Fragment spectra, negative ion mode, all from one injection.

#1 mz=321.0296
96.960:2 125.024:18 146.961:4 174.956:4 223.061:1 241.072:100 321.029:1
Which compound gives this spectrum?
Tentative composition C11H13O9S-. Collision energy 30.
Annotated peaks: m/z 125.024 C6H5O3- | m/z 174.956 CH3O8S- | m/z 241.072 C11H13O6- | m/z 321.029 precursor

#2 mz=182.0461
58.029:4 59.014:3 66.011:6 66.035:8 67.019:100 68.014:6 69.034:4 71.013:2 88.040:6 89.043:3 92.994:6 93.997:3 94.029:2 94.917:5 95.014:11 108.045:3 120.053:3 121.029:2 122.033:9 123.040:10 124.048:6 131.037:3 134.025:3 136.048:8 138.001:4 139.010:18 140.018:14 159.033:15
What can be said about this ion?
Tentatively Methyl(2-furoylamino)acetic acid, CC(NC(=O)c1ccco1)C(=O)O or a related isomer (C8H9NO4, [M-H]-). Collision energy 40.
Ranked candidates for C8H9NO4 [M-H]-: Methyl(2-furoylamino)acetic acid, CC(NC(=O)c1ccco1)C(=O)O, p=37% | not listed, p=63%
Annotated peaks: m/z 66.035 C4H4N- | m/z 67.019 C4H3O- | m/z 68.014 C3H2NO- | m/z 95.014 C5H3O2-

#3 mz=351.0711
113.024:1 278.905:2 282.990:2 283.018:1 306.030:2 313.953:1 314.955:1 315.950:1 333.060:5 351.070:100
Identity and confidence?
Losses from the precursor: H2O to 333.060. Low-mass fragments fit 113.024 C5H5O3-. No formula scored well. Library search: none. Collision energy 15.

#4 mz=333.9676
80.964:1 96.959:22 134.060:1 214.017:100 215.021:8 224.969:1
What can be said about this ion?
Tentative composition C8H9NNaO8S2-. Another ion of the same compound would help confirm this. Collision energy 30.

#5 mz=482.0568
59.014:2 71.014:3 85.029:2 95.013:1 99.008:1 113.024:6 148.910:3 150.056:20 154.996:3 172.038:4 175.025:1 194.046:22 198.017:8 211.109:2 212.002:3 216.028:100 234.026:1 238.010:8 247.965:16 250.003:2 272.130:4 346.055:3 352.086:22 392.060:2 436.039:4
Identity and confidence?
Low-mass fragments fit 113.024 C5H5O3-. Formula candidates: C15H22N3O9P2S- 0.49. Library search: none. Collision energy 40.

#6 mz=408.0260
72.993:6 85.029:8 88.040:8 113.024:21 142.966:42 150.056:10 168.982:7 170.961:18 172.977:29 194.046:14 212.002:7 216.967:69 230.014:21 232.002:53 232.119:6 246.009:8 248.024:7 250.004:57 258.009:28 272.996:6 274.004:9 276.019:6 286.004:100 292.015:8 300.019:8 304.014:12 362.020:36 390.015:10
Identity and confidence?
Losses from the precursor: CH2O2 to 362.020. Low-mass fragments fit 113.024 C5H5O3-, 88.040 C3H6NO2-, 85.029 C4H5O2-, 72.993 C2HO3-. Formula candidates: C13H16NO10P2- 0.33; C13H14NO12S- 0.17. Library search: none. Collision energy 30.

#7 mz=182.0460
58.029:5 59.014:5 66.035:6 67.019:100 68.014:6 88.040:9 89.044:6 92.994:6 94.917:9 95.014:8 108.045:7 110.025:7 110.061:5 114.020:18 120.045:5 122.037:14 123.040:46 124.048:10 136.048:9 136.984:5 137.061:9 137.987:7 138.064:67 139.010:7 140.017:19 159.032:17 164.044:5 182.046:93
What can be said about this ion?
Tentatively Methyl(2-furoylamino)acetic acid, CC(NC(=O)c1ccco1)C(=O)O or a related isomer (C8H9NO4, [M-H]-). Collision energy 25.

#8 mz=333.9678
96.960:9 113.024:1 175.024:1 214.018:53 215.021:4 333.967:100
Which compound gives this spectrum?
Tentative composition C8H9NNaO8S2-. Another ion of the same compound would help confirm this. Collision energy 10.

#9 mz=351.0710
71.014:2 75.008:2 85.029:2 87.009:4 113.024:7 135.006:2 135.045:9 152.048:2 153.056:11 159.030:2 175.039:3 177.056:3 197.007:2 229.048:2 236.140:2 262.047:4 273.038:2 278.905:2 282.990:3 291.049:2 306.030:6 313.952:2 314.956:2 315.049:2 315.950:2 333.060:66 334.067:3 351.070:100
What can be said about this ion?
Losses from the precursor: H2O to 333.060. Formula candidates: C16H15O9- 0.60. If right, neutral C16H16O9, [M-H]-. If C16H15O9-: assigned ions: 333.060 C16H13O8-, 177.056 C10H9O3-, 175.039 C10H7O3-, 153.056 C8H9O3-, 135.045 C8H7O2-, 113.024 C5H5O3-, 87.009 C3H3O3-. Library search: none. Collision energy 25.

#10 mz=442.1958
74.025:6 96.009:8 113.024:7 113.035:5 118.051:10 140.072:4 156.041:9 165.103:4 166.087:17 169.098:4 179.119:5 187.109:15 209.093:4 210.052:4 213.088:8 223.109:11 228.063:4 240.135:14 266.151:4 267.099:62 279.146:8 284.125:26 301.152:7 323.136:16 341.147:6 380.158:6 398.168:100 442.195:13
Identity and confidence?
Low-mass fragments fit 118.051 C4H8NO3-, 113.024 C5H5O3-, 96.009 C4H2NO2-, 74.025 C2H4NO2-. No formula scored well. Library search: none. Collision energy 30.

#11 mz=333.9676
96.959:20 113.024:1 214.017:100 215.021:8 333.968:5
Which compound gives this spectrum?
Tentative composition C8H9NNaO8S2-. Another ion of the same compound would help confirm this. Collision energy 20.

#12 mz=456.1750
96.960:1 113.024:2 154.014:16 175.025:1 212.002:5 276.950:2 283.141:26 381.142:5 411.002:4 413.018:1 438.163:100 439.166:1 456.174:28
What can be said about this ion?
Losses from the precursor: H2O to 438.163. Low-mass fragments fit 154.014 C6H4NO4-. No formula scored well. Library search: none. Collision energy 15.

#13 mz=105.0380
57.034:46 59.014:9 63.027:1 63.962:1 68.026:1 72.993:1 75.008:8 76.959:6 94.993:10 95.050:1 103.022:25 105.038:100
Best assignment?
C4H9OS-; most likely C4H10OS as [M-H]-. No structure assigned. Collision energy 30.

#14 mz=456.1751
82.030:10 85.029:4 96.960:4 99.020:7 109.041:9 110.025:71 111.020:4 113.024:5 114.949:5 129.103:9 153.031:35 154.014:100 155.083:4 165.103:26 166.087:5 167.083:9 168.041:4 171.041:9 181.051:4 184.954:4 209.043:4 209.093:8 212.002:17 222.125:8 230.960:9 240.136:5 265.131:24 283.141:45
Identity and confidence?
Likely metal adduct ion. Collision energy 40.

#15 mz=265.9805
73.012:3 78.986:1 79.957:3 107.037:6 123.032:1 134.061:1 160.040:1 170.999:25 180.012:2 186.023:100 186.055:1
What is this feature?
C7H8NO6S2-; most likely C7H9NO6S2 as [M-H]-. No structure assigned. Collision energy 40.
Annotated peaks: m/z 170.999 C6H5NO3S-• | m/z 186.023 C7H8NO3S-

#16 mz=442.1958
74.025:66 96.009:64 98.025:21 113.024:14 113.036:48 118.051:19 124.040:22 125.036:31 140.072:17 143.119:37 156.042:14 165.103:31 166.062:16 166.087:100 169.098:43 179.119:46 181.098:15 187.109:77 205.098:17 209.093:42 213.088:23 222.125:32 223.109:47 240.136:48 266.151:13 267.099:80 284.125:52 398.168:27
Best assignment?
Low-mass fragments fit 118.051 C4H8NO3-, 113.024 C5H5O3-, 98.025 C4H4NO2-, 96.009 C4H2NO2-, 74.025 C2H4NO2-. No formula scored well. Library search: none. Collision energy 40.

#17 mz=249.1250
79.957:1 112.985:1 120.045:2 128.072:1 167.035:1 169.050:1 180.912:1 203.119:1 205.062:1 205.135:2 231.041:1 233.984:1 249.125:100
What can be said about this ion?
Composition C13H17N2O3-; not identified further. Collision energy 20.

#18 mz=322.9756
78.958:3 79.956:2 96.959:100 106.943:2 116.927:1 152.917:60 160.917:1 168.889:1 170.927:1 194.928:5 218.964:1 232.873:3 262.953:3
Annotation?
Likely inorganic or metal-containing ion. Collision energy 50.

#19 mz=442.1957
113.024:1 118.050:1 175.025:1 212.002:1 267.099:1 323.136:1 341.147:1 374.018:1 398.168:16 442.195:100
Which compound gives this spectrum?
No formula scored well. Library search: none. Collision energy 15.

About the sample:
Organism listed for the study: Homo sapiens
Study: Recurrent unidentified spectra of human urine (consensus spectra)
